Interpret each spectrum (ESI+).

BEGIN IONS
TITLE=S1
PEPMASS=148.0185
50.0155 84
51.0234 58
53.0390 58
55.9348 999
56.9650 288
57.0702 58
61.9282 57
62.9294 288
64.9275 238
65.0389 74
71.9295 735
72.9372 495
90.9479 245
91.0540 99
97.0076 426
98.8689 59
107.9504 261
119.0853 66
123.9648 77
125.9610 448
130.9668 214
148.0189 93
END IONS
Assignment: Reads as inorganic or metal-containing ion. It comes off at 0.7 min.

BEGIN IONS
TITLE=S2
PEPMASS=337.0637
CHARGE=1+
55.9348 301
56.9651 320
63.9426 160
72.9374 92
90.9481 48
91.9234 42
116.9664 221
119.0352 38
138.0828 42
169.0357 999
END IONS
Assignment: Reads as inorganic or metal-containing ion. It comes off at 1.7 min.

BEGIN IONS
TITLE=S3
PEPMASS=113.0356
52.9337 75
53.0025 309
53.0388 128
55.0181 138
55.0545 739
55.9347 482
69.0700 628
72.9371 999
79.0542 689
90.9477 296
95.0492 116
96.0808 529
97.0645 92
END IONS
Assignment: Fragments with one fitting formula: 55.0181 C3H3O+. Formula: undetermined. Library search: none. It comes off at 9.2 min.

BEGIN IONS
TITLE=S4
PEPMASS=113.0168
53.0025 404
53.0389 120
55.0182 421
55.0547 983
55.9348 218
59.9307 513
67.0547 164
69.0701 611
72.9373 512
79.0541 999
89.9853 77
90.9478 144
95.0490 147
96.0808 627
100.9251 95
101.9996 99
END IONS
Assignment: Fragments with one fitting formula: 53.0389 C4H5+. Formula: undetermined. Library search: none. It comes off at 10.9 min.

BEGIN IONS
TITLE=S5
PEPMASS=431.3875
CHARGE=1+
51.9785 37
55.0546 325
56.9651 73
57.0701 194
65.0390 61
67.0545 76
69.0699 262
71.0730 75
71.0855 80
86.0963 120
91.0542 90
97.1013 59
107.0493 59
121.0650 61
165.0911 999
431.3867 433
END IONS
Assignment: Fragments with one fitting formula: 121.0650 C8H9O+, 107.0493 C7H7O+, 97.1013 C7H13+, 91.0542 C7H7+, 86.0963 C5H12N+, 71.0855 C5H11+, 69.0699 C5H9+, 67.0545 C5H7+, 65.0390 C5H5+, 57.0701 C4H9+, 55.0546 C4H7+. Formula: undetermined. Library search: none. It comes off at 12.3 min.

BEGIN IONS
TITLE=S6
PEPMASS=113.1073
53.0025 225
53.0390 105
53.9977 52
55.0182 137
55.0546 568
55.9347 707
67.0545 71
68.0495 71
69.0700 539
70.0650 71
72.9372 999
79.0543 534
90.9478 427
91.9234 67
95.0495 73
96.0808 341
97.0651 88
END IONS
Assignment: Ion formula C6H13N2+; adduct and structure open. Much of the strong signal is not assigned to this ion. It comes off at 6.6 min.

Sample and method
Sample origin: Homo sapiens
MS platform: Q Exactive
Material: plasma
Clinical group: first episode psychosis
Dataset: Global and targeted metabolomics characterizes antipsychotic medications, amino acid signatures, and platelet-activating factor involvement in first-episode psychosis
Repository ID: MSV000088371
